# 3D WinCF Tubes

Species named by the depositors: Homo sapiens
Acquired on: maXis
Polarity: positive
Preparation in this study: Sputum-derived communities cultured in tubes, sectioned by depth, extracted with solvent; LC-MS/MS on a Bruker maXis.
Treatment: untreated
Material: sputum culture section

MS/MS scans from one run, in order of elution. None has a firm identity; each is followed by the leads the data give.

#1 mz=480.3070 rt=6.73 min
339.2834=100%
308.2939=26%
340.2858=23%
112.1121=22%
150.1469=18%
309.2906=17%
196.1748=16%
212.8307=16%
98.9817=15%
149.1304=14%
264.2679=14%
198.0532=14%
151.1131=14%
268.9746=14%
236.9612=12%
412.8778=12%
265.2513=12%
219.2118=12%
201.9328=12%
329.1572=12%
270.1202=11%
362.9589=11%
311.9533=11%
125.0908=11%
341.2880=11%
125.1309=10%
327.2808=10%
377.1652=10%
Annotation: Best ion formula, uncertain: C23H47NO7P+.

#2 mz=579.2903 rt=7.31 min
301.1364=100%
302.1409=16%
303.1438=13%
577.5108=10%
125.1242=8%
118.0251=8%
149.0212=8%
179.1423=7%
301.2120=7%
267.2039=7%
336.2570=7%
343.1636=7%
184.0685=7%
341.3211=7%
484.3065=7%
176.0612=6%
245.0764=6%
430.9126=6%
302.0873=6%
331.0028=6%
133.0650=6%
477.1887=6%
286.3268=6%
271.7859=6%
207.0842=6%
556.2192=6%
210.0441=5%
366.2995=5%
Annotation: Best ion formula, uncertain: C32H44NaO8+. This scan alone may not settle the call. Some main peaks are unassigned, so the spectrum may be mixed.

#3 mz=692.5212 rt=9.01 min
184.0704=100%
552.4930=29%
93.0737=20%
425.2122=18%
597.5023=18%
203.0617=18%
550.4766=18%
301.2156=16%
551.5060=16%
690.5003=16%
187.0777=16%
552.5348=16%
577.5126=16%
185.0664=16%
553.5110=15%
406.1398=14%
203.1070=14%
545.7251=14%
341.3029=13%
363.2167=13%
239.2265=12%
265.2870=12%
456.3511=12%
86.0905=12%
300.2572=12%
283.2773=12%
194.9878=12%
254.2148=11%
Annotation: Best ion formula, uncertain: C37H75NO8P+.

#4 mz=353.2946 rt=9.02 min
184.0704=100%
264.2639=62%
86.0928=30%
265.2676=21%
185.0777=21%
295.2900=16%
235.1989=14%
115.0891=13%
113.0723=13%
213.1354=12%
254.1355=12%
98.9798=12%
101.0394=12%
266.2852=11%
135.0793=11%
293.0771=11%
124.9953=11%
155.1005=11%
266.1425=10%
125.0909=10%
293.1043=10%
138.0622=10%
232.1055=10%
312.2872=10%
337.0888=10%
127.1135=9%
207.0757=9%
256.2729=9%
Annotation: By mass alone: 101.0394 C8H5+.

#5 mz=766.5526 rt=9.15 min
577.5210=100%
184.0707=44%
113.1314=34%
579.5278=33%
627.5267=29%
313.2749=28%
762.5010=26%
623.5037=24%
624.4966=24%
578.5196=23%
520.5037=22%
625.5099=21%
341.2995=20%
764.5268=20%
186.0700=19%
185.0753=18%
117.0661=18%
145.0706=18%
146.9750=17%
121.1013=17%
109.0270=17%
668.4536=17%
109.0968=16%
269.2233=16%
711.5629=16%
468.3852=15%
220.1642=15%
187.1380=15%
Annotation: By mass alone: 121.1013 C9H13+, 113.1314 C8H17+.

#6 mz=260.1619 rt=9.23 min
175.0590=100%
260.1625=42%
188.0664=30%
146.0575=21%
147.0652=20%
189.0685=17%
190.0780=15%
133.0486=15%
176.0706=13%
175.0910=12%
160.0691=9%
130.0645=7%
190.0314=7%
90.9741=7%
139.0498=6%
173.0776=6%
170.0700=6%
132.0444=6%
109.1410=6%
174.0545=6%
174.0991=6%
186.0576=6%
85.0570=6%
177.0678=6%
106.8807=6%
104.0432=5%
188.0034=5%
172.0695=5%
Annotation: Ion formula C16H22NO2+; adduct and structure open. This scan alone may not settle the call. Some main peaks are unassigned, so the spectrum may be mixed.

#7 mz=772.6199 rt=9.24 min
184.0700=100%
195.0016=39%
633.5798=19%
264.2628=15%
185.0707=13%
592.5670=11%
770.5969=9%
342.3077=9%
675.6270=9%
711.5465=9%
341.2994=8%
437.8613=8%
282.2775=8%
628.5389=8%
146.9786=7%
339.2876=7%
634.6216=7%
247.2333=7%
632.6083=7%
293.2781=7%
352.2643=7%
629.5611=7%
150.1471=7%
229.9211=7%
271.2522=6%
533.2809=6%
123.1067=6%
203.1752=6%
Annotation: Best ion formula, uncertain: C44H87NO7P+.

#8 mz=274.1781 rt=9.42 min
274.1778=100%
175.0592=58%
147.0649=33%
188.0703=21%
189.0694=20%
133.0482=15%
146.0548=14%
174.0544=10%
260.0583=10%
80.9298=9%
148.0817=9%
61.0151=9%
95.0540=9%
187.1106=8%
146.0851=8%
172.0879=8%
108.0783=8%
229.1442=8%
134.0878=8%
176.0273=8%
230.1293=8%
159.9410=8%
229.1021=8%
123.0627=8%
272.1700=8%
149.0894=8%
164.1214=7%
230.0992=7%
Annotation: Best ion formula, uncertain: C17H24NO2+. Some main peaks are unassigned, so the spectrum may be mixed.

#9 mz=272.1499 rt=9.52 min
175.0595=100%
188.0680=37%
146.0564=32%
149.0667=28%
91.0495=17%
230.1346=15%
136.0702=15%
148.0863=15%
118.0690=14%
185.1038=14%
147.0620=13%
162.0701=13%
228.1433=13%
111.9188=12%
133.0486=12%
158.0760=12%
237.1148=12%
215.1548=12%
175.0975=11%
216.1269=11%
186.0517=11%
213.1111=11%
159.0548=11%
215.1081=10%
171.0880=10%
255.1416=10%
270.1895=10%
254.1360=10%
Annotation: Ranked ion formulas (unconfirmed): C13H22NO5+, score 0.77. The first would be C13H21NO5 as [M+H]+. If C13H22NO5+: main product ions: 254.1360 C13H20NO4+, 213.1111 C11H17O4+, 175.0595 C7H11O5+, 133.0486 C5H9O4+.

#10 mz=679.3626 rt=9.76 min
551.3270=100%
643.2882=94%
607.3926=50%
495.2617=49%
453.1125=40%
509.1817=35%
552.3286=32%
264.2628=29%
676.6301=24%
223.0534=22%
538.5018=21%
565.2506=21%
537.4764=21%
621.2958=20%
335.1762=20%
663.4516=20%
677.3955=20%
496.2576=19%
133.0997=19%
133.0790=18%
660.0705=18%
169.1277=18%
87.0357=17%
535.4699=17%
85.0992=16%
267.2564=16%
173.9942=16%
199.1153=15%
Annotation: Best ion formula, uncertain: C35H57N2O7P2+. Another ion of the same compound would help confirm this.

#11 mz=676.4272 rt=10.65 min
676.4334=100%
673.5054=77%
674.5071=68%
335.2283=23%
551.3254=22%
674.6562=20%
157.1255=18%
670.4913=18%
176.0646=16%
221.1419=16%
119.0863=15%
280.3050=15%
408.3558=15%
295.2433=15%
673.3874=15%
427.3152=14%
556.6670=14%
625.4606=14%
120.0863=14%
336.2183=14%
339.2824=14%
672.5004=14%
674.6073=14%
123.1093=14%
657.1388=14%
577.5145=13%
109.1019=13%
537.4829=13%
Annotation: By mass alone: 119.0863 C9H11+, 109.1019 C8H13+.

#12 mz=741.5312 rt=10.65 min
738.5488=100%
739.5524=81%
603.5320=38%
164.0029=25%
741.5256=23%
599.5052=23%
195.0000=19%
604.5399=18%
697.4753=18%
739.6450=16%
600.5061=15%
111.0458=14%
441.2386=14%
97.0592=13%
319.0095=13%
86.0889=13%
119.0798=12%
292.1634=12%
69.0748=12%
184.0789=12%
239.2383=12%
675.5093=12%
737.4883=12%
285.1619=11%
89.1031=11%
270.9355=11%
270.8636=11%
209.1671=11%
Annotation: Best ion formula, uncertain: C41H75NO8P+. What was isolated is the M+1 isotope of that ion.
